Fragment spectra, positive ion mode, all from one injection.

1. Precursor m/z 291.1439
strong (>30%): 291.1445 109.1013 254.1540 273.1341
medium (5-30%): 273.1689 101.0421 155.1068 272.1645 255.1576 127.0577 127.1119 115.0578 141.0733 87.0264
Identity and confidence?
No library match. No formula scored well. Losses from the precursor: H2O to 273.1341. By mass alone: 109.1013 C8H13+. Retention 141 s.

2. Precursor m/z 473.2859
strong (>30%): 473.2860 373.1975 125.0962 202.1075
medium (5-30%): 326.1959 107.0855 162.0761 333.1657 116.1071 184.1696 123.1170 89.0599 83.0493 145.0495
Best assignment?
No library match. Tentative formulas, best first: C23H41N2O8+ (score 0.26, explains 94%). By mass alone: 123.1170 C9H15+, 107.0855 C8H11+, 89.0599 C4H9O2+. Retention 143 s.

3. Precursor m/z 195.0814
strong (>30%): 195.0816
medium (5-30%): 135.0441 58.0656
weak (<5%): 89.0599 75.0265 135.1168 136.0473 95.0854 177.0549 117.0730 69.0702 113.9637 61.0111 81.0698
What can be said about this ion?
The ion is C9H16NaOS+. This ion alone may not settle the call. Retention 140 s.

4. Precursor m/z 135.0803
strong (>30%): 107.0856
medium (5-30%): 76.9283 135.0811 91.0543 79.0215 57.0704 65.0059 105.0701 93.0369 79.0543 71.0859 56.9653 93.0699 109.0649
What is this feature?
C9H11O+; most likely C9H10O as [M+H]+. No structure assigned. Likely class: Benzene and substituted derivatives. Retention 136 s.
Candidates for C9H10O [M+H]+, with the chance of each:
  3,4-Dimethylbenzaldehyde, Cc1ccc(C=O)cc1C 0.15
  2,4-Dimethylbenzaldehyde, Cc1ccc(C=O)c(C)c1 0.07
  3,5-Dimethylbenzaldehyde, Cc1cc(C)cc(C=O)c1 0.04
  something else 0.74
Peak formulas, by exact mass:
  79.0543 C6H7+
  91.0543 C7H7+
  93.0699 C7H9+
  105.0701 C8H9+
  107.0856 C8H11+
  109.0649 C7H9O+
  135.0811 precursor

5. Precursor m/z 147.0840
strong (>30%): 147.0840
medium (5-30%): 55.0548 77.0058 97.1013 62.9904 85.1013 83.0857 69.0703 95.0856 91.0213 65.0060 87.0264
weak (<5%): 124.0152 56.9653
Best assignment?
C7H15OS+; most likely C7H14OS as [M+H]+. No structure assigned. Retention 143 s.
Peak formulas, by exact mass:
  55.0548 C4H7+
  62.9904 CH3OS+
  65.0060 CH5OS+
  69.0703 C5H9+
  77.0058 C2H5OS+
  83.0857 C6H11+
  85.1013 C6H13+
  87.0264 C4H7S+
  91.0213 C3H7OS+
  95.0856 C7H11+
  97.1013 C7H13+
  147.0840 precursor

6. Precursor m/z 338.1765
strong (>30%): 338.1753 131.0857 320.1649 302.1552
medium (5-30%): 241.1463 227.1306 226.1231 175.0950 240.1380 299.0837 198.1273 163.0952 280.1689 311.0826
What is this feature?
Tentative composition C21H24NO3+. This scan alone may not settle the call. Retention 139 s.
Peak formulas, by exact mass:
  131.0857 C10H11+
  198.1273 C14H16N+
  226.1231 C15H16NO+
  227.1306 C15H17NO+•
  240.1380 C16H18NO+
  241.1463 C16H19NO+•
  280.1689 C19H22NO+
  302.1552 C21H20NO+
  320.1649 C21H22NO2+
  338.1753 precursor

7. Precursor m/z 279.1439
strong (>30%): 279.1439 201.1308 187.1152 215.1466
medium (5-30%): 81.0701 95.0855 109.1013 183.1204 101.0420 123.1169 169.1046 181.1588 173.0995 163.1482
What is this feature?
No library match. Tentative formulas, best first: C13H27O2S2+ (score 0.72, explains 100%). If right, neutral C13H26O2S2, [M+H]+. If C13H27O2S2+: assigned ions: 215.1466 C12H23OS+, 201.1308 C11H21OS+, 187.1152 C10H19OS+, 183.1204 C11H19S+, 181.1588 C12H21O+, 173.0995 C9H17OS+, 169.1046 C10H17S+, 163.1482 C12H19+, 123.1169 C9H15+, 109.1013 C8H13+, 101.0420 C5H9S+, 95.0855 C7H11+, 81.0701 C6H9+. Retention 138 s.

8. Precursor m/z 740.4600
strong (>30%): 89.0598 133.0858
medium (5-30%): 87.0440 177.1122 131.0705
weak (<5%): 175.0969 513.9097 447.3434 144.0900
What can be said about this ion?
[M+NH4]+ of C32H66O17, probably HO-PEG16-OH, OCCOCCOCCOCCOCCOCCOCCOCCOCCOCCOCCOCCOCCOCCOCCOCCO. Likely class: Organooxygen compounds. Retention 138 s.
Candidates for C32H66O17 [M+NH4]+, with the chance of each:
  HO-PEG16-OH, OCCOCCOCCOCCOCCOCCOCCOCCOCCOCCOCCOCCOCCOCCOCCOCCO 0.83
  something else 0.17
Peak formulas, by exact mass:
  87.0440 C4H7O2+
  89.0598 C4H9O2+
  131.0705 C6H11O3+
  133.0858 C6H13O3+
  177.1122 C8H17O4+

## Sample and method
Source given for the study: environmental samples
MS platform: Q Exactive
Preparation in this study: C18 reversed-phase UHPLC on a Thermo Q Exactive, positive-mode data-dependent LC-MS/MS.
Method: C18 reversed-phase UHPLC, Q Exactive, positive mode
Dataset: EMP 500 Metabolomics
